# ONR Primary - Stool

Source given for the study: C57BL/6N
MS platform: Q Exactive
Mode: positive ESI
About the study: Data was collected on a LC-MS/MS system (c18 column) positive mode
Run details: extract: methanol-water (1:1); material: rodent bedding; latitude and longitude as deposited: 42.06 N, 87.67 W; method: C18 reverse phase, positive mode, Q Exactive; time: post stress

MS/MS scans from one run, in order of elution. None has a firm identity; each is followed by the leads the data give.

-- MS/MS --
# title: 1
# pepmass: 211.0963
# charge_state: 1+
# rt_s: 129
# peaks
  167.0703   100 (C9H11O3+ loss of C2H4O)
  149.0598   40 (C9H9O2+ loss of C2H6O2)
  181.0860   32 (C10H13O3+ loss of CH2O)
  133.1012   13 (C10H13+ loss of CH2O4)
  121.0648   13 (C8H9O+ loss of C3H6O3)
  93.0699   8 (C7H9+)
  151.1116   8
  211.0965   7 (C11H15O4+ precursor)
  166.0627   6
  91.0541   6 (C7H7+)
  105.0701   5 (C8H9+)
  168.0738   5
  161.0592   5 (C10H9O2+ loss of CH6O2)
  193.1220   4
Ion formula C11H15O4+; adduct and structure open. This scan alone may not settle the call. Confidence 0.98.

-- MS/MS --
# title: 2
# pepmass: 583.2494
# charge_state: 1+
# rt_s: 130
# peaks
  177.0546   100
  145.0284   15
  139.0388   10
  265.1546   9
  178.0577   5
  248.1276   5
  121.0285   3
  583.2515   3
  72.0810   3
Tentative formulas, best first: C27H39N2O12+ (94% of fragment height). Under C27H39N2O12+: peaks explained: 265.1546 C14H21N2O3+, 248.1276 C14H18NO3+, 177.0546 C10H9O3+, 145.0284 C9H5O2+, 139.0388 C7H7O3+. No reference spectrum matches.

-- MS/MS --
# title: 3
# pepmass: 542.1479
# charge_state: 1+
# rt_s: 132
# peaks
  542.1462   100 (C21H29NNaO14+ precursor)
  347.0946   32 (C12H20NaO10+)
  177.0544   23 (C10H9O3+)
  200.0316   22 (C9H7NNaO3+)
  365.1052   6 (C12H22NaO11+)
  203.0542   4 (C8H11O6+)
  193.8865   4
  80.9999   4
  91.0714   3
Best ion formula, uncertain: C21H29NNaO14+. Confidence 0.67.

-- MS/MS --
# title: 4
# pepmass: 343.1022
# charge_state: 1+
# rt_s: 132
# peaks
  181.0495   100 (C9H9O4+)
  177.0549   27 (C10H9O3+)
  209.0806   16 (C11H13O4+)
  248.1279   11
  140.0469   9
  81.0700   7 (C6H9+)
  155.0704   4
  182.0529   3
Tentatively COc1cc(C(=O)OCC2OC(O)C(O)C(O)C2O)cc(OC)c1O or a related isomer (C15H20O10, [M+H-H2O]+). Confidence 0.54.
Ranked candidates for C15H20O10 [M+H-H2O]+: COc1cc(C(=O)OCC2OC(O)C(O)C(O)C2O)cc(OC)c1O (0.54) | Benzoic acid + 1O, 2MeO, O-Hex, COc1cc(C(=O)OC2OC(CO)C(O)C(O)C2O)cc(OC)c1O (0.03) | not listed (0.43)

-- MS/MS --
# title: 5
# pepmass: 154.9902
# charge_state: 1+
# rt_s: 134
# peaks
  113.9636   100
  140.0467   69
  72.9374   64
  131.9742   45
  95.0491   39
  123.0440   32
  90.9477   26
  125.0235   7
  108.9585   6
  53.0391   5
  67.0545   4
Reads as inorganic or metal-containing ion. Confidence 0.80.

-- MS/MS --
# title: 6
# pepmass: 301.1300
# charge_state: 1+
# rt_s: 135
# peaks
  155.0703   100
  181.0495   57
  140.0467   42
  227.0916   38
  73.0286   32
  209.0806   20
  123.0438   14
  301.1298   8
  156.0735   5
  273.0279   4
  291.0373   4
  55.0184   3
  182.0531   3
Small ions: 155.0703 C8H11O3+, 123.0438 C7H7O2+, 73.0286 C3H5O2+. No confident formula. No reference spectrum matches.

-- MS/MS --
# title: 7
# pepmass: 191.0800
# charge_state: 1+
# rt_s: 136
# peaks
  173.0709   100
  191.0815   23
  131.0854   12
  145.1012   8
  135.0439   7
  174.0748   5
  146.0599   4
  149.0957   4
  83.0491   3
No confident formula. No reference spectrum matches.

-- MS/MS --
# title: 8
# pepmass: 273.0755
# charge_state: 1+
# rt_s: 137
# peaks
  147.0440   100 (C9H7O2+)
  273.0752   85 (C15H13O5+ precursor)
  111.0076   42 (C5H3O3+)
  123.0439   36 (C7H7O2+)
  163.0752   35
  189.0543   33 (C11H9O3+ loss of C4H4O2)
  255.0653   23 (C15H11O4+ loss of H2O)
  163.0390   13 (C9H7O3+)
  153.0179   11 (C7H5O4+)
  227.0703   10 (C14H11O3+ loss of CH2O2)
  228.1590   8
  210.1488   8
  68.9973   5 (C3HO2+)
  245.0806   4 (C14H13O4+ loss of CO)
Ion C15H13O5+, likely [M+H]+ of C15H12O5; structure open. This scan alone may not settle the call. Confidence 0.74.
Ranked candidates for C15H12O5 [M+H]+: 2-(3,4-dihydroxyphenyl)-2H-chromene-5,7-diol, Oc1cc(O)c2c(c1)OC(c1ccc(O)c(O)c1)C=C2 (0.20) | Naringenin chalcone, O=C(C=Cc1ccc(O)cc1)c1c(O)cc(O)cc1O (0.06) | 2-(4-hydroxyphenoxy)-2H-chromene-5,7-diol, Oc1ccc(OC2C=Cc3c(O)cc(O)cc3O2)cc1 (0.05) | 3-(2,3-dihydroxyphenyl)-2H-chromene-5,7-diol, Oc1cc(O)c2c(c1)OCC(c1cccc(O)c1O)=C2 (0.04) | O=c1cc(O)cc(C=CC=Cc2ccc(O)c(O)c2)o1 (in silico) (0.03) | not listed (0.62)

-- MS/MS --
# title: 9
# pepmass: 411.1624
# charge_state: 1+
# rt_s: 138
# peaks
  411.1628   100 (C18H28NaO9+ precursor)
  203.0523   65 (C6H12NaO6+)
  177.0546   42 (C10H9O3+)
  147.0440   14 (C9H7O2+)
  357.1796   10
  231.0994   9 (C12H16NaO3+)
  145.0288   3 (C9H5O2+)
  97.0286   3
  164.1070   2
Best ion formula, uncertain: C18H28NaO9+. This scan alone may not settle the call. Confidence 0.74.

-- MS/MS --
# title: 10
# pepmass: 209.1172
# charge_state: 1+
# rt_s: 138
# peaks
  177.0545   100
  131.0855   48 (C10H11+ loss of C2H6O3)
  121.0647   41 (C8H9O+ loss of C4H8O2)
  149.0598   40 (C9H9O2+ loss of C3H8O)
  149.0961   39 (C10H13O+ loss of C2H4O2)
  209.1165   36 (C12H17O3+ precursor)
  151.0390   24 (C8H7O3+ loss of C4H10)
  145.1009   24 (C11H13+ loss of CH2O2 + H2O)
  107.0855   22 (C8H11+)
  131.0491   20 (C9H7O+ loss of C3H10O2)
  163.1118   19 (C11H15O+ loss of CH2O2)
  107.0492   19 (C7H7O+)
  125.0596   18 (C7H9O2+ loss of C5H8O)
  79.0543   18 (C6H7+)
Ion formula C12H17O3+; adduct and structure open. Confidence 1.00.

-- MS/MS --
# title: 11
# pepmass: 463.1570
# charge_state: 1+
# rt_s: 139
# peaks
  205.0471   100 (C9H10NaO4+)
  463.1568   92 (C21H28NaO10+ precursor)
  266.0755   20 (C11H15NaO6+•)
  177.0546   11 (C10H9O3+)
  206.0504   3
[M+Na]+ of C21H28O10; best candidate, uncertain: COc1cc(C(O)C(CO)Oc2c(OC)cc(C(O)C(O)CO)cc2OC)ccc1O. Confidence 0.58.
Ranked candidates for C21H28O10 [M+Na]+: COc1cc(C(O)C(CO)Oc2c(OC)cc(C(O)C(O)CO)cc2OC)ccc1O (0.58) | not listed (0.42)

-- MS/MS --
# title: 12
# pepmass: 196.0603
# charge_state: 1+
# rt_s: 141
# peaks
  178.0495   100 (C9H8NO3+ loss of H2O)
  150.0549   92 (C8H8NO2+ loss of CH2O2)
  177.0544   17
  145.0284   14
  151.0390   12 (C8H7O3+ loss of CH3NO)
  113.9637   6
  122.0598   6 (C7H8NO+ loss of C2H2O3)
  167.0704   6
  107.0492   5 (C7H7O+ loss of C2H3NO3)
  163.0389   5
  95.0493   5 (C6H7O+)
  72.0446   4 (C3H6NO+)
  146.0315   4
  131.9745   4
[M+H]+ of C9H9NO4; best candidate, uncertain: 2-Hydroxy-7-methoxy-2H-1,4-benzoxazin-3(4H)-one, COc1ccc2c(c1)OC(O)C(=O)N2. Confidence 0.53.
Ranked candidates for C9H9NO4 [M+H]+: 2-Hydroxy-7-methoxy-2H-1,4-benzoxazin-3(4H)-one, COc1ccc2c(c1)OC(O)C(=O)N2 (0.53) | not listed (0.47)

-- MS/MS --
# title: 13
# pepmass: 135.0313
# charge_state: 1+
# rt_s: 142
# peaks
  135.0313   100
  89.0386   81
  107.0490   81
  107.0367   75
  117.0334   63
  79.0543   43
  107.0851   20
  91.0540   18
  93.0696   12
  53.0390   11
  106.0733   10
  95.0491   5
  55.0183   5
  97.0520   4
Precursor loses CO to 107.0367. Small ions: 89.0386 C7H5+, 55.0183 C3H3O+, 53.0390 C4H5+. No confident formula. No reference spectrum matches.

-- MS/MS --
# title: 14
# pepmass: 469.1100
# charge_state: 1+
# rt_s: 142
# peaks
  177.0546   100 (C10H9O3+)
  145.0284   18 (C9H5O2+)
  178.0578   7
  343.1649   7
  163.0393   7 (C9H7O3+)
  415.1111   6
  137.0592   6 (C8H9O2+)
  181.0493   6 (C9H9O4+)
  266.9085   5
  385.1722   5
  192.0386   5
  116.0702   5
  71.0009   5
  55.0841   4
Best ion formula, uncertain: C22H22NaO10+. Confidence 0.67.

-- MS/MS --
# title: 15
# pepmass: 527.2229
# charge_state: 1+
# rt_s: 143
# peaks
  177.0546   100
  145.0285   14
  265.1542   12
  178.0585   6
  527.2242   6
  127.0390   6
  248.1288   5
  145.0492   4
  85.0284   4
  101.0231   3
Tentative formulas, best first: C24H35N2O11+ (100% of fragment height). Under C24H35N2O11+: assigned ions: 265.1542 C14H21N2O3+, 248.1288 C14H18NO3+, 177.0546 C10H9O3+, 145.0285 C9H5O2+, 127.0390 C6H7O3+. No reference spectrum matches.

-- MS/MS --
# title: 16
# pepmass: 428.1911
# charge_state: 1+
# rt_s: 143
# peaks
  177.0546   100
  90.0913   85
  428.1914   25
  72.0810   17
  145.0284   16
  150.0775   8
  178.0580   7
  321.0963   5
Small ions: 150.0775 C6H8N5+, 90.0913 C4H12NO+, 72.0810 C4H10N+. No confident formula. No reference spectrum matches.

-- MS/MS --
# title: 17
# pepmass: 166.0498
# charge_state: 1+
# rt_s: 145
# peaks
  166.0498   100 (C8H8NO3+ precursor)
  147.0441   13
  84.9598   12
  123.0440   12 (C7H7O2+ loss of HNCO)
  95.0491   9 (C6H7O+ loss of C2HNO2)
  148.0383   9 (C8H6NO2+ loss of H2O)
  122.0599   7 (C7H8NO+ loss of CO2)
  110.0601   6 (C6H8NO+ loss of C2O2)
  142.9669   6
  138.0551   4 (C7H8NO2+ loss of CO)
  119.0490   4
  120.0808   4
  151.0265   3 (C7H5NO3+•)
  102.9703   2
Best ion formula, uncertain: C8H8NO3+. Confidence 0.70.

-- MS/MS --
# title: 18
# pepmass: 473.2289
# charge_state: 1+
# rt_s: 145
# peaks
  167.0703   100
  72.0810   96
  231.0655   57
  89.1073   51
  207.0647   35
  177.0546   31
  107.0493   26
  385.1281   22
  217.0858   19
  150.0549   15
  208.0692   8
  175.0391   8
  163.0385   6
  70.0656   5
Small ions: 107.0493 C7H7O+, 89.1073 C4H13N2+, 72.0810 C4H10N+, 70.0656 C4H8N+. Tentative formulas, best first: C25H33N2O7+ (95% of fragment height). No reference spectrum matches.

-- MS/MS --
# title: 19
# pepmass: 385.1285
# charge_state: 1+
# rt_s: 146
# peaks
  177.0546   100 (C10H9O3+)
  248.1278   62
  217.0860   57 (C13H13O3+)
  261.0754   24 (C14H13O5+)
  145.0283   12 (C9H5O2+)
  326.1142   11 (C19H18O5+•)
  167.0701   11 (C9H11O3+)
  229.0496   10 (C13H9O4+)
  157.0653   7 (C11H9O+)
  178.0578   6
  249.0898   6
  147.0437   5 (C9H7O2+)
  137.0595   5 (C8H9O2+)
  218.0897   5
Ion C21H21O7+, likely [M+H]+ of C21H20O7; structure open. Confidence 0.75.

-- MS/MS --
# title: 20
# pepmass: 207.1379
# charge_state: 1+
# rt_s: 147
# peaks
  207.1378   100 (C13H19O2+ precursor)
  147.0439   66
  123.1168   56 (C9H15+ loss of C4H4O2)
  85.0285   52 (C4H5O2+)
  147.1167   48 (C11H15+ loss of C2H4O2)
  189.1274   48 (C13H17O+ loss of H2O)
  175.0390   46
  119.0490   41 (C8H7O+ loss of C5H12O)
  119.0855   31 (C9H11+ loss of C4H8O2)
  105.0698   30 (C8H9+)
  91.0542   27 (C7H7+)
  179.0705   21
  149.0965   17 (C10H13O+ loss of C3H6O)
  121.1010   17 (C9H13+ loss of C4H6O2)
Ion formula C13H19O2+; adduct and structure open. Confidence 0.99.

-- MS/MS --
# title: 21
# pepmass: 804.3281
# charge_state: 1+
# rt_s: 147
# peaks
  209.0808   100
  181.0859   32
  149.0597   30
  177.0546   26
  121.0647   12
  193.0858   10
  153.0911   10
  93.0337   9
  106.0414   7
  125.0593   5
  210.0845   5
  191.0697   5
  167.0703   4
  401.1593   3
Small ions: 153.0911 C9H13O2+, 121.0647 C8H9O+, 93.0337 C6H5O+. No confident formula. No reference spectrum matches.

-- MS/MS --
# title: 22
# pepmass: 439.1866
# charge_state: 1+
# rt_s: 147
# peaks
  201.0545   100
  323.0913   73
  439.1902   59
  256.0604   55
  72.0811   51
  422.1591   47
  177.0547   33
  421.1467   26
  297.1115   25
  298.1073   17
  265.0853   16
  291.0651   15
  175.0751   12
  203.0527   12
Tentative formulas, best first: C24H27N2O6+ (88% of fragment height); C22H29ClN4NaO2+ (88% of fragment height). Under C24H27N2O6+: assigned ions: 422.1591 C24H24NO6+, 323.0913 C19H15O5+, 298.1073 C17H16NO4+, 297.1115 C18H17O4+, 291.0651 C18H11O4+, 265.0853 C17H13O3+, 256.0604 C14H10NO4+, 201.0545 C12H9O3+, 177.0547 C10H9O3+, 175.0751 C11H11O2+, 72.0811 C4H10N+. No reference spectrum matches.

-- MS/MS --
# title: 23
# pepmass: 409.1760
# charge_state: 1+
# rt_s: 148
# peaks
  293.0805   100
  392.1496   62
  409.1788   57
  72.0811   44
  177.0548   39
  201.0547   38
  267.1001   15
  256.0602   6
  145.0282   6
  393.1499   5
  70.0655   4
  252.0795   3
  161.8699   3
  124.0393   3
Precursor loses NH3 to 392.1496. Tentative formulas, best first: C23H25N2O5+ (79% of fragment height). Under C23H25N2O5+: fragments: 392.1496 C23H22NO5+, 293.0805 C18H13O4+, 256.0602 C14H10NO4+, 201.0547 C12H9O3+, 177.0548 C10H9O3+, 145.0282 C9H5O2+, 72.0811 C4H10N+, 70.0655 C4H8N+. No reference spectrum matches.

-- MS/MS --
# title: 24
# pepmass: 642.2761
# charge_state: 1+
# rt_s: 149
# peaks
  209.0809   100 (C11H13O4+)
  149.0598   35 (C9H9O2+)
  177.0546   30 (C10H9O3+)
  181.0859   29 (C10H13O3+)
  121.0648   12 (C8H9O+)
  153.0910   12 (C9H13O2+)
  93.0335   11 (C6H5O+)
  125.0597   6 (C7H9O2+)
  210.0842   6
  106.0413   6
Ion C30H44NO14+, likely [M+NH4]+ of C30H40O14; structure open. Confidence 0.89.

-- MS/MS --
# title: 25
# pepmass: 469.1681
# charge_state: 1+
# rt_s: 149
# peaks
  469.1683   100 (C20H30NaO11+ precursor)
  232.0707   39 (C11H13NaO4+•)
  185.0421   10 (C6H10NaO5+)
  259.0783   9 (C9H16NaO7+)
  113.0209   7 (C3H6NaO3+)
  438.1495   6 (C19H27NaO10+•)
  201.0370   6 (C6H10NaO6+)
  95.0104   5 (C3H4NaO2+)
  439.1570   5 (C19H28NaO10+ loss of CH2O)
  203.0525   4 (C6H12NaO6+)
  233.0758   4
  275.0887   4 (C13H16NaO5+)
  177.0547   3 (C10H9O3+)
  83.0105   3 (C2H4NaO2+)
Tentatively COc1cc(C=CCO)cc(OC)c1OC(CO)COC1OC(CO)C(O)C(O)C1O or a related isomer (C20H30O11, [M+Na]+). Class: Organooxygen compounds. Confidence 0.66.
Ranked candidates for C20H30O11 [M+Na]+: COc1cc(C=CCO)cc(OC)c1OC(CO)COC1OC(CO)C(O)C(O)C1O (0.66) | not listed (0.34)

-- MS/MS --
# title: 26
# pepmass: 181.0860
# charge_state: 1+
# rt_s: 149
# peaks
  181.0857   100 (C10H13O3+ precursor)
  163.0391   73
  65.0390   32 (C5H5+)
  142.0262   30
  121.0649   29 (C8H9O+ loss of C2H4O2)
  85.0285   28 (C4H5O2+ loss of C6H8O)
  162.0915   24
  171.0653   23
  149.0600   20 (C9H9O2+ loss of CH4O)
  110.0363   19 (C6H6O2+•)
  125.0599   16 (C7H9O2+ loss of C3H4O)
  67.0547   15 (C5H7+)
  148.0519   15 (C9H8O2+•)
  135.0441   15 (C8H7O2+ loss of C2H6O)
Ion formula C10H13O3+; adduct and structure open. Confidence 0.99.

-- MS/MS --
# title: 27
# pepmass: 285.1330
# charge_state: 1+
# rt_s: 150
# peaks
  196.0730   100 (C10H12O4+•)
  168.0782   95 (C9H12O3+•)
  211.0966   47 (C11H15O4+ loss of C3H6O2)
  161.0598   36
  153.0545   30 (C8H9O3+)
  193.0861   29 (C11H13O3+ loss of C3H8O3)
  119.0492   20 (C8H7O+)
  149.0597   19 (C9H9O2+)
  151.0754   17 (C9H11O2+)
  133.0647   14 (C9H9O+)
  105.0698   11 (C8H9+)
  167.0703   10 (C9H11O3+)
  179.0705   9 (C10H11O3+)
  253.0867   8
Ion C14H21O6+, likely [M+H]+ of C14H20O6; structure open. Confidence 0.90.

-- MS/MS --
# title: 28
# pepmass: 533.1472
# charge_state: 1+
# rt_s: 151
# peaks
  329.0835   100 (C12H18NaO9+)
  227.0528   66 (C8H12NaO6+)
  533.1449   34 (C20H30NaO15+ precursor)
  177.0544   25 (C10H9O3+)
  150.0551   20
  163.0394   15 (C9H7O3+)
  86.0966   9
  145.0286   7 (C9H5O2+)
  181.0501   6 (C9H9O4+)
  148.1427   5
  91.9101   5
  265.7159   4
  129.0733   4
  193.8864   4
Ion C20H30NaO15+, likely [M+Na]+ of C20H30O15; structure open. Class: Carboxylic acids and derivatives. Confidence 0.72.
Ranked candidates for C20H30O15 [M+Na]+: CC(=O)OCC1OC(OC2(COC(C)=O)OC(CO)C(O)C2O)C(OC(C)=O)C(O)C1OC(C)=O (0.06) | CC(=O)OCC1OC(OC2(COC(C)=O)OC(CO)C(O)C2O)C(OC(C)=O)C(OC(C)=O)C1O (0.05) | not listed (0.89)

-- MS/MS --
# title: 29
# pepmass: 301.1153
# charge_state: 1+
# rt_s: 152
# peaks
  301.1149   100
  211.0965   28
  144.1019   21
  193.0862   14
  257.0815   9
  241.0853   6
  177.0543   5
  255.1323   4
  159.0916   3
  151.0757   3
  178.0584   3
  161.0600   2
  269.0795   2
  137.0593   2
Small ions: 159.0916 C10H11N2+, 151.0757 C9H11O2+, 144.1019 C7H14NO2+. No confident formula. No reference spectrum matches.
